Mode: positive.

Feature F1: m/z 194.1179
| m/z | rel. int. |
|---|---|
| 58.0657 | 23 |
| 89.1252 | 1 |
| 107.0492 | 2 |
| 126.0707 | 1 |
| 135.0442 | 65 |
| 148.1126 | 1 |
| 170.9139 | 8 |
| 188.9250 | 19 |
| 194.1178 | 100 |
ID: [M]+ of C11H16NO2; a weak lead is (4-carboxyphenyl)methyl-trimethylazanium, C[N+](C)(C)Cc1ccc(C(=O)O)cc1 or something close to it. Likely class: Benzene and substituted derivatives. Retention time: 0.0 min.
Fragment ions: m/z 194.1178 C11H16NO2+ (precursor); m/z 135.0442 C8H7O2+; m/z 58.0657 C3H8N+
Structure candidates for C11H16NO2 [M]+, most likely first: (4-carboxyphenyl)methyl-trimethylazanium, C[N+](C)(C)Cc1ccc(C(=O)O)cc1 (39%); (3-carboxyphenyl)methyl-trimethylazanium, C[N+](C)(C)Cc1cccc(C(=O)O)c1 (3%); not listed (58%)

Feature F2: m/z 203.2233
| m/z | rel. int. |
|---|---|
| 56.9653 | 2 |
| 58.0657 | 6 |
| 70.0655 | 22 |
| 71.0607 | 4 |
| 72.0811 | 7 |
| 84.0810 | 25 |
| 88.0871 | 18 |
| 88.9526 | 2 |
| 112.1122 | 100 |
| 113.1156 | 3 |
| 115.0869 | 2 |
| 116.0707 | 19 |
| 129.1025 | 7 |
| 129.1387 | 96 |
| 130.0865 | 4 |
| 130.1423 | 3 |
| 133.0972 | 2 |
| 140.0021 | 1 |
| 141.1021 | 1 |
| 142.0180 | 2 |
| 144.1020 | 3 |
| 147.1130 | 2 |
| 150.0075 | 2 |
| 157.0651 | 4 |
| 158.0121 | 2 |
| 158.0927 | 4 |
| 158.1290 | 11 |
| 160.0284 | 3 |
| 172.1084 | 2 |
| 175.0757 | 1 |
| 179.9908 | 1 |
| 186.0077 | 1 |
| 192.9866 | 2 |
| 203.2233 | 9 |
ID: Likely Spermine, NCCCNCCCCNCCCN (C10H26N4, [M+H]+). Retention time: 0.2 min.
Fragment ions: m/z 203.2233 C10H27N4+ (precursor); m/z 129.1387 C7H17N2+ from *CCCCNCCCN; m/z 88.0871 C3H10N3+; m/z 84.0810 C5H10N+; m/z 72.0811 C4H10N+; m/z 70.0655 C4H8N+; m/z 58.0657 C3H8N+
Structure candidates for C10H26N4 [M+H]+, most likely first: Spermine, NCCCNCCCCNCCCN (86%); not listed (14%)

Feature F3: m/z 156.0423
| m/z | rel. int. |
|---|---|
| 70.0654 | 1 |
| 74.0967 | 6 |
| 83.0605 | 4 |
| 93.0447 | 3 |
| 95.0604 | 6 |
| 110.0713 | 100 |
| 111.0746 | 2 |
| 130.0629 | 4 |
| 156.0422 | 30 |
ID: No formula scored well. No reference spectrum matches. Retention time: 0.3 min.

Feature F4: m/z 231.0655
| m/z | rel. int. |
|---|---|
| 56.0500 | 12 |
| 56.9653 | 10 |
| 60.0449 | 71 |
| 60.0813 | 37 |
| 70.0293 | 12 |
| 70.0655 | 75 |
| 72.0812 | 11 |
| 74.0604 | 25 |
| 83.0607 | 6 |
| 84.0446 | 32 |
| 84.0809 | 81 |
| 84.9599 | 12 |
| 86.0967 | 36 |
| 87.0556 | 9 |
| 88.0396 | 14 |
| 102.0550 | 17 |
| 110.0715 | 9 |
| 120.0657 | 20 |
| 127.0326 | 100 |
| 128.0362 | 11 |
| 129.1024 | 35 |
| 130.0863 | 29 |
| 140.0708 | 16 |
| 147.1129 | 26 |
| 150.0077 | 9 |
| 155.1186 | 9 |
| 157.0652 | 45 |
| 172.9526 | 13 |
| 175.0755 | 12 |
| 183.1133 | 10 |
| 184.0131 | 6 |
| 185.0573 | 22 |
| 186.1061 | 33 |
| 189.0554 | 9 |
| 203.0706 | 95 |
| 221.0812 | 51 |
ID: Precursor loses CO to 203.0706, C2H2O3 to 157.0652. Low-mass fragments fit 140.0708 C7H10NO2+, 120.0657 C4H10NO3+, 110.0715 C5H8N3+, 102.0550 C4H8NO2+, 88.0396 C3H6NO2+, 87.0556 C3H7N2O+, 86.0967 C5H12N+, 84.0809 C5H10N+, 84.0446 C4H6NO+, 83.0607 C4H7N2+, 74.0604 C3H8NO+, 72.0812 C4H10N+, 70.0655 C4H8N+, 70.0293 C3H4NO+, 60.0813 C3H10N+, 60.0449 C2H6NO+, 56.0500 C3H6N+. No formula scored well. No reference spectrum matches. Retention time: 0.2 min.

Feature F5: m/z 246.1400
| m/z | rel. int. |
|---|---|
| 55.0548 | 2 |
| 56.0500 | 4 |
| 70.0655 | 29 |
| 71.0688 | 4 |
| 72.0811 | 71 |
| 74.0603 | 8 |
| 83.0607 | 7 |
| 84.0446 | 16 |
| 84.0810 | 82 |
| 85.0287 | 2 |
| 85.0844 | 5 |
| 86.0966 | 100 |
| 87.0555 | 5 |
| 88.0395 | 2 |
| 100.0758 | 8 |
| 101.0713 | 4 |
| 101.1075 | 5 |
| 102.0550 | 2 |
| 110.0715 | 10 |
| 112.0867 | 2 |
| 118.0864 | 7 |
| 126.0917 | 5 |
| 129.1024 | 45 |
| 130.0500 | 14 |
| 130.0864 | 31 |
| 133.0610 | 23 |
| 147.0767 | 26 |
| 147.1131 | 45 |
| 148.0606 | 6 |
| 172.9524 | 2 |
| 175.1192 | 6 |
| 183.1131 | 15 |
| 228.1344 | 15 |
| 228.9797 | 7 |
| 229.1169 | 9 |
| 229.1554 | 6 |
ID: Low-mass fragments fit 129.1024 C6H13N2O+, 110.0715 C5H8N3+, 83.0607 C4H7N2+. No formula scored well. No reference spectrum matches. Retention time: 0.3 min.

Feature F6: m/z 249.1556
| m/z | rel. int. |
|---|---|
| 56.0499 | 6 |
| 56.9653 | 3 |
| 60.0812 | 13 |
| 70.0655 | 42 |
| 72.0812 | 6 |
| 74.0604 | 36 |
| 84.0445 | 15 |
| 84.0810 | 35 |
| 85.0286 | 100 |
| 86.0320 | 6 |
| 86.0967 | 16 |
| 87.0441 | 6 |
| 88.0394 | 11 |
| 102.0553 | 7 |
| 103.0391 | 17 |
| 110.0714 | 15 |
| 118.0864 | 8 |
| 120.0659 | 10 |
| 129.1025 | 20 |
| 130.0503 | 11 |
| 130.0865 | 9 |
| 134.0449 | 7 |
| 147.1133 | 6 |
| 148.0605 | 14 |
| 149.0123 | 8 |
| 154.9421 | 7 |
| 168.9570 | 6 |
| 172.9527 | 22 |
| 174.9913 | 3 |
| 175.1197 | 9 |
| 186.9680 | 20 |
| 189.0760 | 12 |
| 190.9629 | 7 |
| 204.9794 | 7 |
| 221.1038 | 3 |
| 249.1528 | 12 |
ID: Low-mass fragments fit 148.0605 C5H10NO4+, 147.1133 C6H15N2O2+, 130.0865 C6H12NO2+, 130.0503 C5H8NO3+, 129.1025 C6H13N2O+, 120.0659 C4H10NO3+, 118.0864 C5H12NO2+, 102.0553 C4H8NO2+, 88.0394 C3H6NO2+, 87.0441 C4H7O2+, 86.0967 C5H12N+, 85.0286 C4H5O2+, 84.0810 C5H10N+, 84.0445 C4H6NO+, 74.0604 C3H8NO+, 72.0812 C4H10N+, 70.0655 C4H8N+, 60.0812 C3H10N+, 56.0499 C3H6N+. Tentative formulas, best first: C9H21N4O4+ (score 0.28, explains 86%). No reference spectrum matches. Retention time: 0.3 min.

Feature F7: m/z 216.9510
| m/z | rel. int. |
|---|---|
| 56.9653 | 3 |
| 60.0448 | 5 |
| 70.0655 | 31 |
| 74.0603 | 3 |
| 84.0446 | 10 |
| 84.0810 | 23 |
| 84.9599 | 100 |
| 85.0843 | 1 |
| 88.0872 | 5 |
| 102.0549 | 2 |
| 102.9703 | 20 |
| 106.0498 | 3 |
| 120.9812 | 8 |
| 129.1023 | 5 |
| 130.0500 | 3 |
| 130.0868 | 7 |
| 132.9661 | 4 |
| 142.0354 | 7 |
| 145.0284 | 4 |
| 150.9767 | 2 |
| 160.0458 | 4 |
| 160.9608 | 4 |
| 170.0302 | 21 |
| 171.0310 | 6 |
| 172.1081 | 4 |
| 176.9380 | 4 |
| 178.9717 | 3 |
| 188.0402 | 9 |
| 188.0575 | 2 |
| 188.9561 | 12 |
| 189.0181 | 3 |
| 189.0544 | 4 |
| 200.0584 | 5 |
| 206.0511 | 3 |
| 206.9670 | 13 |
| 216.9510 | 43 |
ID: Likely inorganic or metal-containing ion. A better scan would help confirm this. Retention time: 0.2 min.

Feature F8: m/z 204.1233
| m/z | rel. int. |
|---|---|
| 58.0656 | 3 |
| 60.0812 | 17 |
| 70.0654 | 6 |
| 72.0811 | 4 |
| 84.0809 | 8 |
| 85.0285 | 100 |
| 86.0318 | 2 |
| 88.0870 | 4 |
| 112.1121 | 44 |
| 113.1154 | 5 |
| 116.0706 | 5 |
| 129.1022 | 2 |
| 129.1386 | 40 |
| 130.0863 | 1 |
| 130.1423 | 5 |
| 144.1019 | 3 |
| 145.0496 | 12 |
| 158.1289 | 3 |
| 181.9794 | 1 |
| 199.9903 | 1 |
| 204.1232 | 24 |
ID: [M]+ of C9H18NO4; a weak lead is Acetylcarnitine, CC(=O)OC(CC(=O)O)C[N+](C)(C)C or something close to it. Retention time: 0.3 min.
Fragment ions: m/z 204.1232 C9H18NO4+ (precursor); m/z 145.0496 C6H9O4+; m/z 116.0706 C5H10NO2+; m/z 112.1121 C7H14N+; m/z 85.0285 C4H5O2+; m/z 84.0809 C5H10N+; m/z 70.0654 C4H8N+; m/z 60.0812 C3H10N+
Structure candidates for C9H18NO4 [M+H]+, most likely first: Acetylcarnitine, CC(=O)OC(CC(=O)O)C[N+](C)(C)C (30%); not listed (70%)

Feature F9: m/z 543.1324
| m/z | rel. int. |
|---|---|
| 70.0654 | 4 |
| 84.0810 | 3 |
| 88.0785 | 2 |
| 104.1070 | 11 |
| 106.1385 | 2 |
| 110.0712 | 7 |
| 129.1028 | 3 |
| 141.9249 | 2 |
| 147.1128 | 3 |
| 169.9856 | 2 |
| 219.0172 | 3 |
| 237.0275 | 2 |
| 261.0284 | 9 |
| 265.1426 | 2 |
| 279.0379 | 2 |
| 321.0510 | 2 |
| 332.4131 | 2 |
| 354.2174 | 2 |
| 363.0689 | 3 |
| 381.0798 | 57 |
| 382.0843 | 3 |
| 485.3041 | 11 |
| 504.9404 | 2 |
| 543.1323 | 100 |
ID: C21H28NaO15+; most likely C21H28O15 as [M+Na]+. No structure assigned. A better scan would help confirm this. Retention time: 0.3 min.
Fragment ions: m/z 543.1323 C21H28NaO15+ (precursor); m/z 381.0798 C15H18NaO10+; m/z 363.0689 C15H16NaO9+

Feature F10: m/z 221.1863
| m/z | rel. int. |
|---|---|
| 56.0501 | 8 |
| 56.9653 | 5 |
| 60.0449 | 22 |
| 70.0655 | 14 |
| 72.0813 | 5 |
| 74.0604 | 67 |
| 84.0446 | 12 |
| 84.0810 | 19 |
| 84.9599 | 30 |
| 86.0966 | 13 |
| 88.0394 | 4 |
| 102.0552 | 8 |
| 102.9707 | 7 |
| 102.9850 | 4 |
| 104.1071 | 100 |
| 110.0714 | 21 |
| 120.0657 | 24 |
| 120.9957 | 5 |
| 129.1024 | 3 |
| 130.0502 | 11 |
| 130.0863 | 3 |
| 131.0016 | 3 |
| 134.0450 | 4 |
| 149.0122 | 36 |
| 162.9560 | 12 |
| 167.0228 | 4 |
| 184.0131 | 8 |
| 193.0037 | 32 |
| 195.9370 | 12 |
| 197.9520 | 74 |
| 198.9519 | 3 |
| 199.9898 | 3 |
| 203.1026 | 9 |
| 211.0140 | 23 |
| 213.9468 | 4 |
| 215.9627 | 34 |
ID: Low-mass fragments fit 120.0657 C4H10NO3+, 104.1071 C5H14NO+, 86.0966 C5H12N+, 74.0604 C3H8NO+, 60.0449 C2H6NO+. No formula scored well. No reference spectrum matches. Retention time: 0.3 min.

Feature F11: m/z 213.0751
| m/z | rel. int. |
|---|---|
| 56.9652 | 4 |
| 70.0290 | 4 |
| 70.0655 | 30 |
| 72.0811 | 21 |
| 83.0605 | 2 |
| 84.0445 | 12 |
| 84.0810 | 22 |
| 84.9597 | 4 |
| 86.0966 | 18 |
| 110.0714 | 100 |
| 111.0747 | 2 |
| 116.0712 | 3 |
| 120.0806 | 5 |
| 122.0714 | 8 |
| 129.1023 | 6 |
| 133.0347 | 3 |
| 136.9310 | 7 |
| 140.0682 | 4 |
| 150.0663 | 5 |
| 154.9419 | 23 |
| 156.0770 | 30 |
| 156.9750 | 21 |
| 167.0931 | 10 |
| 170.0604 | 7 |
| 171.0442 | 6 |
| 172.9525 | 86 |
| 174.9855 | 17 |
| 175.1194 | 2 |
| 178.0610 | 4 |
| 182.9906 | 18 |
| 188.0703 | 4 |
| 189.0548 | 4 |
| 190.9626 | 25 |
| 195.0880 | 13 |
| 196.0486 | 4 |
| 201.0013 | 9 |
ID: C6H14KN4O2+; most likely C6H14N4O2 as [M+K]+. No structure assigned. A better scan would help confirm this. Retention time: 0.3 min.
Fragment ions: m/z 156.0770 C6H10N3O2+; m/z 129.1023 C6H13N2O+; m/z 122.0714 C6H8N3+; m/z 110.0714 C5H8N3+; m/z 86.0966 C5H12N+; m/z 84.0810 C5H10N+; m/z 84.0445 C4H6NO+; m/z 72.0811 C4H10N+; m/z 70.0655 C4H8N+; m/z 70.0290 C3H4NO+
Structure candidates for C6H14N4O2 [M+K]+, most likely first: Arginine, NC(N)=NCCCC(N)C(=O)O (35%); not listed (65%)

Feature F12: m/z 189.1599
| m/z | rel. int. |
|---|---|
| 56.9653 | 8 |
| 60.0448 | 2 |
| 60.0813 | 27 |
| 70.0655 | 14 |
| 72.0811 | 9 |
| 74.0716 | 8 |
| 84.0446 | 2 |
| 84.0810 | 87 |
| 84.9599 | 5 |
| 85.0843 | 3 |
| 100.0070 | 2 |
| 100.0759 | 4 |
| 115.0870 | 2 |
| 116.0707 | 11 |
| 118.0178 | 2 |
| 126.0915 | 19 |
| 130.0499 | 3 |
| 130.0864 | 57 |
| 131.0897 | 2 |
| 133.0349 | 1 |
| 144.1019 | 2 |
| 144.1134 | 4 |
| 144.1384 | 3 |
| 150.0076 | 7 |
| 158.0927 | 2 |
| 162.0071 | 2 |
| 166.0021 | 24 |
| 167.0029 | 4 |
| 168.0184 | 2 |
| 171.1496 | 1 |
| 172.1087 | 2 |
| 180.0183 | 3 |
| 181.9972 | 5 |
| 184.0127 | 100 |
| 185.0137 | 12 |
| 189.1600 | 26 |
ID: The ion is C9H21N2O2+. Retention time: 0.2 min.
Fragment ions: m/z 189.1600 C9H21N2O2+ (precursor); m/z 130.0864 C6H12NO2+; m/z 126.0915 C7H12NO+; m/z 116.0707 C5H10NO2+; m/z 84.0810 C5H10N+; m/z 72.0811 C4H10N+; m/z 70.0655 C4H8N+; m/z 60.0813 C3H10N+

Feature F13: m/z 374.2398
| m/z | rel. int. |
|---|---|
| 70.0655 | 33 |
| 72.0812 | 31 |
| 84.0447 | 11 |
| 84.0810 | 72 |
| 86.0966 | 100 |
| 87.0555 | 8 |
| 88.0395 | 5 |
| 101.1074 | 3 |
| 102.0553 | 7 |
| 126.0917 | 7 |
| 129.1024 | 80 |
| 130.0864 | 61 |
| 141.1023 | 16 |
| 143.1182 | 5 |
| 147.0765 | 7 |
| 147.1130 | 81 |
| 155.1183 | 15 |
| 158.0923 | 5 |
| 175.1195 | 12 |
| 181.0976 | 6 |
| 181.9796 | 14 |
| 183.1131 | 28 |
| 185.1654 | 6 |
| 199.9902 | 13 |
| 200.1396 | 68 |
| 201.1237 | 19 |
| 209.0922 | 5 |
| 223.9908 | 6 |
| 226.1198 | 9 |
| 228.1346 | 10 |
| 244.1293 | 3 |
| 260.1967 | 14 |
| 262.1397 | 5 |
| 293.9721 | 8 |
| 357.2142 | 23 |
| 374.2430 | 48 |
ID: [M+H]+ of C16H31N5O5; a weak lead is asparagylleucyllysine, CC(C)CC(NC(=O)C(N)CC(N)=O)C(=O)NC(CCCCN)C(=O)O or something close to it. Retention time: 0.3 min.
Fragment ions: m/z 374.2430 C16H32N5O5+ (precursor); m/z 357.2142 C16H29N4O5+; m/z 262.1397 C10H20N3O5+; m/z 260.1967 C12H26N3O3+; m/z 228.1346 C10H18N3O3+; m/z 226.1198 C10H16N3O3+; m/z 201.1237 C9H17N2O3+; m/z 200.1396 C9H18N3O2+; m/z 185.1654 C10H21N2O+; m/z 183.1131 C9H15N2O2+; m/z 181.0976 C9H13N2O2+; m/z 175.1195 C6H15N4O2+; m/z 158.0923 C6H12N3O2+; m/z 155.1183 C8H15N2O+; m/z 147.1130 C6H15N2O2+; m/z 147.0765 C5H11N2O3+; m/z 143.1182 C7H15N2O+; m/z 141.1023 C7H13N2O+; m/z 130.0864 C6H12NO2+; m/z 129.1024 C6H13N2O+; m/z 126.0917 C7H12NO+; m/z 102.0553 C4H8NO2+; m/z 88.0395 C3H6NO2+; m/z 87.0555 C3H7N2O+; m/z 86.0966 C5H12N+; m/z 84.0810 C5H10N+; m/z 84.0447 C4H6NO+; m/z 72.0812 C4H10N+; m/z 70.0655 C4H8N+
Structure candidates for C16H31N5O5 [M+H]+, most likely first: asparagylleucyllysine, CC(C)CC(NC(=O)C(N)CC(N)=O)C(=O)NC(CCCCN)C(=O)O (21%); asparagylisoleucyllysine, CCC(C)C(NC(=O)C(N)CC(N)=O)C(=O)NC(CCCCN)C(=O)O (7%); not listed (72%)

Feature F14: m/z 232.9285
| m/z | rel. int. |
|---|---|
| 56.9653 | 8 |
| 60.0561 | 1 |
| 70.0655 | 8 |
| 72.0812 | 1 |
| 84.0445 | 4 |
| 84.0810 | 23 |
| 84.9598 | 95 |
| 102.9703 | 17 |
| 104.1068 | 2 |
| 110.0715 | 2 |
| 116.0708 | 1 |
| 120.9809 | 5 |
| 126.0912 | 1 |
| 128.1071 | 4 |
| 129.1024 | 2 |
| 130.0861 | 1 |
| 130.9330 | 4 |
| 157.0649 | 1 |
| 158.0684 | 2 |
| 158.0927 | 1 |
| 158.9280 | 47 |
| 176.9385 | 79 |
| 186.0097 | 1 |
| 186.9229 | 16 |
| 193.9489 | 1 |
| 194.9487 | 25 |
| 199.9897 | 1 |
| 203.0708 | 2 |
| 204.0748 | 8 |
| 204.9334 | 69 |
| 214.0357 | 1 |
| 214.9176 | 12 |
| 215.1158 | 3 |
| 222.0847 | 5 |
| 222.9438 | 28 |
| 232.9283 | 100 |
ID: Likely inorganic or metal-containing ion. Retention time: 0.2 min.

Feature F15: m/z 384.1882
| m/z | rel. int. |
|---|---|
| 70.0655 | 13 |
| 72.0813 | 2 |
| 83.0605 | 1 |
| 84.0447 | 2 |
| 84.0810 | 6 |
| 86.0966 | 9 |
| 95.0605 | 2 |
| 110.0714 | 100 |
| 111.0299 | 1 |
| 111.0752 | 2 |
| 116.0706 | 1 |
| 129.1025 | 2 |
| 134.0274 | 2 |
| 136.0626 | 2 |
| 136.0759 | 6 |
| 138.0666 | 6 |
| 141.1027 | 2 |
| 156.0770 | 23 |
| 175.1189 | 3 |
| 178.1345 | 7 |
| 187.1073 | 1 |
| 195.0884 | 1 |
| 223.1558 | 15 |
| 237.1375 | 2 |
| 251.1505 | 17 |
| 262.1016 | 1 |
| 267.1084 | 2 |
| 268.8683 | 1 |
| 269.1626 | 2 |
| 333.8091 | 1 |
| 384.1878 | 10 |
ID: [M+H]+ of C16H25N5O6; a weak lead is CC(C)CC(NC(=O)C(Cc1cnc[nH]1)NC(=O)C(N)CC(=O)O)C(=O)O or something close to it. Likely class: Polypeptides. Retention time: 0.3 min.
Fragment ions: m/z 384.1878 C16H26N5O6+ (precursor); m/z 251.1505 C12H19N4O2+; m/z 223.1558 C11H19N4O+; m/z 178.1345 C10H16N3+; m/z 156.0770 C6H10N3O2+; m/z 138.0666 C6H8N3O+; m/z 136.0759 C8H10NO+; m/z 110.0714 C5H8N3+; m/z 86.0966 C5H12N+; m/z 84.0810 C5H10N+; m/z 70.0655 C4H8N+

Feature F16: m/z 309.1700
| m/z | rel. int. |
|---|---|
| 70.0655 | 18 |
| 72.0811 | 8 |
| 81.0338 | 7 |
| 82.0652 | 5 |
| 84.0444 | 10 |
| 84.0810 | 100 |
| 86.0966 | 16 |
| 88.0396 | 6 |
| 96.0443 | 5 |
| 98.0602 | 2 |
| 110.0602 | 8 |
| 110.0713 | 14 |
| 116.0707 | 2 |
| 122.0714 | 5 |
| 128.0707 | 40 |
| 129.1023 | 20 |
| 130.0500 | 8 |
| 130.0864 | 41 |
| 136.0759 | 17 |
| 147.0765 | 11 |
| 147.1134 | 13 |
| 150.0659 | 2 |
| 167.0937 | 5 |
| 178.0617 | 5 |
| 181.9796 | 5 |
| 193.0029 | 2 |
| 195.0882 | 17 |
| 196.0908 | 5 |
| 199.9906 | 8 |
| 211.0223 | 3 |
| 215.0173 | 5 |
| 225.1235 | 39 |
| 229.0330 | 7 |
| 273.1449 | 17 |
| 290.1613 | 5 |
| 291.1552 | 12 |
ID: Low-mass fragments fit 147.1134 C6H15N2O2+, 147.0765 C5H11N2O3+, 136.0759 C8H10NO+, 130.0864 C6H12NO2+, 130.0500 C5H8NO3+, 129.1023 C6H13N2O+, 128.0707 C6H10NO2+, 122.0714 C6H8N3+, 110.0713 C5H8N3+, 110.0602 C6H8NO+, 96.0443 C5H6NO+, 88.0396 C3H6NO2+, 86.0966 C5H12N+, 84.0810 C5H10N+, 84.0444 C4H6NO+, 82.0652 C5H8N+, 81.0338 C5H5O+, 72.0811 C4H10N+, 70.0655 C4H8N+. No formula scored well. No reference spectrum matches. Retention time: 0.3 min.

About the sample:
Sample origin: Mus musculus
Acquired on: Q Exactive
Preparation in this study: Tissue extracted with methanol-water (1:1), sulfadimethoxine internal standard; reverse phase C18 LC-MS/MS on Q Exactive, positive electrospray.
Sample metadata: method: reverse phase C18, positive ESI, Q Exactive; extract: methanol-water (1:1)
Title: ABX 3D Mouse Plates 1-16
